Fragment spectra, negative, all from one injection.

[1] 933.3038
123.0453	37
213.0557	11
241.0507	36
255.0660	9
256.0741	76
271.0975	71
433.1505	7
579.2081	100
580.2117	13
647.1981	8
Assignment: By mass alone: 123.0453 C7H7O2-. Energy setting: 27.5.

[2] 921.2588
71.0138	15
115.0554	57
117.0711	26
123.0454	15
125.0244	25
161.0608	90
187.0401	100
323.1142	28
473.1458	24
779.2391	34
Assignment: By mass alone: 125.0244 C6H5O3-, 123.0454 C7H7O2-, 117.0711 C9H9-, 115.0554 C9H7-, 71.0138 C3H3O2-. Energy setting: 27.5.

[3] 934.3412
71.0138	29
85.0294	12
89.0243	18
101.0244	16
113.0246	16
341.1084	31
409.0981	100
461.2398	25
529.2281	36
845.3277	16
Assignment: By mass alone: 113.0246 C5H5O3-, 101.0244 C4H5O3-, 89.0243 C3H5O3-, 85.0294 C4H5O2-, 71.0138 C3H3O2-. Commonly read as 113.0246 (hexuronic acid or hexose fragment), 89.0243 (lactate), though other structures fit. Energy setting: 27.5.

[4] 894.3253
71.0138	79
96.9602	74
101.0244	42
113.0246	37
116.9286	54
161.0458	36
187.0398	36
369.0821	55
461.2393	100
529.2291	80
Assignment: By mass alone: 161.0458 C6H9O5-, 113.0246 C5H5O3-, 101.0244 C4H5O3-, 71.0138 C3H3O2-. Commonly read as 161.0458 (hexose fragment), 113.0246 (hexuronic acid or hexose fragment), though other structures fit. Energy setting: 27.5.

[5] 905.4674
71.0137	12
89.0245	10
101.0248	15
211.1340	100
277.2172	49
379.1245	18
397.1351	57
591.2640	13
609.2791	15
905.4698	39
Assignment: By mass alone: 101.0248 C4H5O3-, 89.0245 C3H5O3-, 71.0137 C3H3O2-. Energy setting: 27.5.

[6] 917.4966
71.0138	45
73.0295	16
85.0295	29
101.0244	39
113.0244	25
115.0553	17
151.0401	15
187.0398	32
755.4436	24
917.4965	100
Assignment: Neutral losses: C6H10O5 to 755.4436. By mass alone: 151.0401 C8H7O3-, 115.0553 C9H7-, 113.0244 C5H5O3-, 101.0244 C4H5O3-, 85.0295 C4H5O2-, 73.0295 C3H5O2-, 71.0138 C3H3O2-. Commonly read as 113.0244 (hexuronic acid or hexose fragment), though other structures fit. Energy setting: 27.5.

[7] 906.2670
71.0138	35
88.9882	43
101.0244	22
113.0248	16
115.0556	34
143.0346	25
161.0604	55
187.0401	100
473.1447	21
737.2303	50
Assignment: By mass alone: 115.0556 C9H7-, 113.0248 C5H5O3-, 101.0244 C4H5O3-, 71.0138 C3H3O2-. Commonly read as 113.0248 (hexuronic acid or hexose fragment), though other structures fit. Energy setting: 27.5.

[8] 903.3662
71.0138	42	C3H3O2-
85.0295	24	C4H5O2-
101.0245	24	C4H5O3-
136.0166	68	C7H4O3-•
151.0401	100	C8H7O3-
161.0457	23	C6H9O5-
315.1811	33	C16H27O6-
357.1343	97	C20H21O6-
383.1711	61	C19H27O8-
587.1767	32	C29H31O13-
Assignment: Tentative composition C45H59O19-. Energy setting: 27.5.

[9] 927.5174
71.0138	72	C3H3O2-
73.0295	22	C3H5O2-
85.0295	32	C4H5O2-
87.0089	26	C3H3O3-
89.0244	33	C3H5O3-
101.0245	42	C4H5O3-
115.0554	26	C9H7-
187.0400	37	C11H7O3-
781.4590	31	C38H69O16-
927.5178	100	precursor
Assignment: Tentative composition C44H79O20-. Energy setting: 27.5.

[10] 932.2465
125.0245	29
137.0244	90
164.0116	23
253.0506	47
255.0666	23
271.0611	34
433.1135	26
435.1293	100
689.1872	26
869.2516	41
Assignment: By mass alone: 137.0244 C7H5O3-, 125.0245 C6H5O3-. Commonly read as 137.0244 (hydroxybenzoate), though other structures fit. Energy setting: 27.5.

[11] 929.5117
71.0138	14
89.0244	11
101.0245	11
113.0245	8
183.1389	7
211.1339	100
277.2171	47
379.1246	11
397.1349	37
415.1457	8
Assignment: By mass alone: 113.0245 C5H5O3-, 101.0245 C4H5O3-, 89.0244 C3H5O3-, 71.0138 C3H3O2-. Energy setting: 27.5.

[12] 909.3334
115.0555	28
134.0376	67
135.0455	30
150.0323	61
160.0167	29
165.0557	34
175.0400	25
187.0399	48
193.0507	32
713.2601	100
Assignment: By mass alone: 115.0555 C9H7-. Energy setting: 27.5.

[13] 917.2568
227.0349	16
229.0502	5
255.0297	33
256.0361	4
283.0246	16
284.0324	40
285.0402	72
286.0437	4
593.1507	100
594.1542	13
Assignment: The ion is C39H49O25-. Energy setting: 27.5.

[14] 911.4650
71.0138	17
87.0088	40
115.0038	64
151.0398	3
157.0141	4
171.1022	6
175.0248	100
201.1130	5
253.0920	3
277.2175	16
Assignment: By mass alone: 115.0038 C4H3O4-, 87.0088 C3H3O3-, 71.0138 C3H3O2-. Energy setting: 27.5.

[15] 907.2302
93.0346	44	C6H5O-
117.0347	30	C8H5O-
267.0298	72
291.0302	46
293.0455	41	C17H9O5-
385.0718	100	C23H13O6-
427.0818	29
547.1036	73	C32H19O9-
667.1454	61	C36H27O13-
685.1553	64
Assignment: Tentative composition C44H43O21-. Energy setting: 27.5.

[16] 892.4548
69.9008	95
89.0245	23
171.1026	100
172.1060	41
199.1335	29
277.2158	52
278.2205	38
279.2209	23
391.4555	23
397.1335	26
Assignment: By mass alone: 89.0245 C3H5O3-. Commonly read as 89.0245 (lactate), though other structures fit. Energy setting: 27.5.

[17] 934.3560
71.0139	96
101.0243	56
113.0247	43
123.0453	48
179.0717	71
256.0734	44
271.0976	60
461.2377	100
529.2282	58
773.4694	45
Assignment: By mass alone: 123.0453 C7H7O2-, 113.0247 C5H5O3-, 101.0243 C4H5O3-, 71.0139 C3H3O2-. Commonly read as 113.0247 (hexuronic acid or hexose fragment), though other structures fit. Energy setting: 27.5.

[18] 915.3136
71.0138	35	C3H3O2-
99.0452	100	C5H7O2-
101.0244	47	C4H5O3-
125.0245	56	C6H5O3-
161.0456	22	C6H9O5-
269.1034	29	C13H17O6-
311.1138	25	C15H19O7-
413.1450	30
415.1609	51	C19H27O10-
457.1712	90
Assignment: Tentative composition C41H55O23-. Energy setting: 27.5.

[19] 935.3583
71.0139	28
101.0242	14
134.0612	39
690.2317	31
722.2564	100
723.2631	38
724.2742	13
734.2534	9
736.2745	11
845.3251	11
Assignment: By mass alone: 101.0242 C4H5O3-, 71.0139 C3H3O2-. Energy setting: 27.5.

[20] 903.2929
71.0138	8	C3H3O2-
115.0554	82	C9H7-
117.0711	14	C9H9-
143.0503	7	C10H7O-
161.0605	25	C10H9O2-
187.0400	100	C11H7O3-
323.0976	19
447.1511	7	C19H27O12-
473.1451	23	C24H25O10-
635.1978	34	C30H35O15-
Assignment: Tentative composition C43H51O21-. Energy setting: 27.5.

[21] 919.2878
71.0138	8	C3H3O2-
85.0296	5	C4H5O2-
109.0296	7	C6H5O2-
213.0554	12	C13H9O3-
241.0505	36	C14H9O4-
255.0661	9	C15H11O4-
256.0740	79	C15H12O4-•
271.0976	68	C16H15O4-
579.2080	100	C28H35O13-
580.2108	14
Assignment: Tentative composition C43H51O22-. Energy setting: 27.5.

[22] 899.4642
71.0139	26	C3H3O2-
75.0087	43	C2H3O3-
87.0088	36	C3H3O3-
115.0038	67	C4H3O4-
171.1026	32	C9H15O3-
175.0248	100	C6H7O6-
197.1183	34	C11H17O3-
277.2171	60	C18H29O2-
285.1343	14	C14H21O6-
781.4376	61	C41H65O14-
Assignment: Tentative composition C45H71O18-. Energy setting: 27.5.

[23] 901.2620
151.0037	5
227.0349	21	C13H7O4-
255.0298	70
256.0347	7
283.0248	55
284.0325	77	C15H8O6-•
285.0392	17
446.0857	5
739.2091	100	C33H39O19-
740.2125	16
Assignment: C39H49O24-; most likely C39H50O24 as [M-H]-. No structure assigned. Likely class: Flavonoids. Energy setting: 27.5.
Chance of each structure for C39H50O24 [M-H]-: CC1OC(OCC2OC(Oc3c(-c4ccc(O)cc4)oc4cc(OC5OC(CO)C(O)C(O)C5O)cc(O)c4c3=O)C(OC3OC(C)C(O)C(O)C3O)C(O)C2O)C(O)C(O)C1O: 19%; not listed: 81%

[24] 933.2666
71.0138	6	C3H3O2-
117.0347	9	C8H5O-
283.0611	47	C16H11O5-
311.0560	88	C17H11O6-
312.0593	6
341.0659	9
415.1610	17	C19H27O10-
431.0980	100
432.1012	9
457.1713	23	C21H29O11-
Assignment: Tentative composition C43H49O23-. Energy setting: 27.5.

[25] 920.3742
87.0564	9	C3H7N2O-
88.0404	21	C3H6NO2-
100.0405	17	C4H6NO2-
124.0405	7	C6H6NO2-
126.0560	7	C6H8NO2-
128.0354	23	C5H6NO3-
202.0724	7	C8H12NO5-
216.1356	7	C9H18N3O3-
238.1198	8	C11H16N3O3-
920.3738	100	precursor
Assignment: [M-H]- of C37H59N7O20; probably (NAG)(anNAM)-AemA, CC(=O)NC1C(OC2C3COC(O3)C(NC(C)=O)C2OC(C)C(=O)NC(C)C(=O)NC(CCC(=O)NC(CCCC(N)C(=O)O)C(=O)NC(C)C(=O)O)C(=O)O)OC(CO)C(O)C1O or a near isomer. Likely class: Carboxylic acids and derivatives. Energy setting: 27.5.
Chance of each structure for C37H59N7O20 [M-H]-: (NAG)(anNAM)-AemA, CC(=O)NC1C(OC2C3COC(O3)C(NC(C)=O)C2OC(C)C(=O)NC(C)C(=O)NC(CCC(=O)NC(CCCC(N)C(=O)O)C(=O)NC(C)C(=O)O)C(=O)O)OC(CO)C(O)C1O: 28%; CC(=O)NC1C(OC2C3COC(O3)C(NC(C)=O)C2OC(C)C(=O)NC(C)C(=O)NC(CCC(=O)O)C(=O)NC(CCCC(N)C(=O)O)C(=O)NC(C)C(=O)O)OC(CO)C(O)C1O: 4%; not listed: 68%

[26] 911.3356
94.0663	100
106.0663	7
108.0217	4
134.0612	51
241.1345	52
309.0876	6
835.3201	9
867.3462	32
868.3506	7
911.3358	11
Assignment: Neutral losses: CO2 to 867.3462. By mass alone: 106.0663 C7H8N-, 94.0663 C6H8N-. Energy setting: 27.5.

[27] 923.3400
71.0138	45	C3H3O2-
73.0295	22	C3H5O2-
89.0245	26	C3H5O3-
101.0244	38	C4H5O3-
113.0245	20	C5H5O3-
119.0351	14	C4H7O4-
187.1340	18	C10H19O3-
331.1761	33	C16H27O7-
349.1863	51
391.1972	100	C18H31O9-
Assignment: Tentative composition C40H59O24-. Energy setting: 27.5.

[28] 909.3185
134.0374	35	C8H6O2-•
146.0374	36	C9H6O2-•
149.0243	51	C8H5O3-
150.0322	92	C8H6O3-•
160.0165	70
165.0556	85	C9H9O3-
175.0399	93	C10H7O3-
193.0505	40	C10H9O4-
337.0928	100	C16H17O8-
533.1663	48	C26H29O12-
Assignment: Tentative composition C46H53O19-. Energy setting: 27.5.

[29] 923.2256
227.0350	15	C13H7O4-
253.0506	20	C15H9O4-
255.0299	48
267.0300	15
284.0329	13	C15H8O6-•
361.0719	34	C21H13O6-
489.1040	17	C23H21O12-
743.1619	100	C38H31O16-
744.1643	16
923.2242	19	precursor
Assignment: Tentative composition C44H43O22-. Energy setting: 27.5.

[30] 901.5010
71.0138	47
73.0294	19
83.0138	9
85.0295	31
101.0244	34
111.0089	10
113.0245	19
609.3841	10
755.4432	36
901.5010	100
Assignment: Neutral losses: C6H10O4 to 755.4432. By mass alone: 113.0245 C5H5O3-, 111.0089 C5H3O3-, 101.0244 C4H5O3-, 85.0295 C4H5O2-, 83.0138 C4H3O2-, 73.0294 C3H5O2-, 71.0138 C3H3O2-. Commonly read as 113.0245 (hexuronic acid or hexose fragment), though other structures fit. Energy setting: 27.5.

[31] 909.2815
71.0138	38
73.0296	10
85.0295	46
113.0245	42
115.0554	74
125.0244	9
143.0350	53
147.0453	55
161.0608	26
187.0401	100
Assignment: By mass alone: 125.0244 C6H5O3-, 115.0554 C9H7-, 113.0245 C5H5O3-, 85.0295 C4H5O2-, 73.0296 C3H5O2-, 71.0138 C3H3O2-. Commonly read as 113.0245 (hexuronic acid or hexose fragment), though other structures fit. Energy setting: 27.5.

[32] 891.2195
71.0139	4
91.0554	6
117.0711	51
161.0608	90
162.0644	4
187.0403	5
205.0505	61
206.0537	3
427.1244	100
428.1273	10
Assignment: By mass alone: 117.0711 C9H9-, 91.0554 C7H7-. Energy setting: 27.5.

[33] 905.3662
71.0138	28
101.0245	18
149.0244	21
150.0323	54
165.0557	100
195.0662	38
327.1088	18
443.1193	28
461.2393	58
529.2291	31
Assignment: By mass alone: 149.0244 C8H5O3-, 101.0245 C4H5O3-, 71.0138 C3H3O2-. Energy setting: 27.5.

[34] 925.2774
91.0554	7	C7H7-
115.0554	62	C9H7-
117.0711	11	C9H9-
123.0453	22	C7H7O2-
161.0608	24	C10H9O2-
163.0401	13	C9H7O3-
187.0400	100	C11H7O3-
205.0506	8	C11H9O4-
473.1449	18
491.1561	18	C24H27O11-
Assignment: C45H49O21-; most likely C45H50O21 as [M-H]-. No structure assigned. Energy setting: 27.5.

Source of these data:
Source given for the study: Arundina graminifolia
Acquired on: Q Exactive
Dataset: Reference metabolome of Arundina graminifolia, several tissues, redundant spectra removed
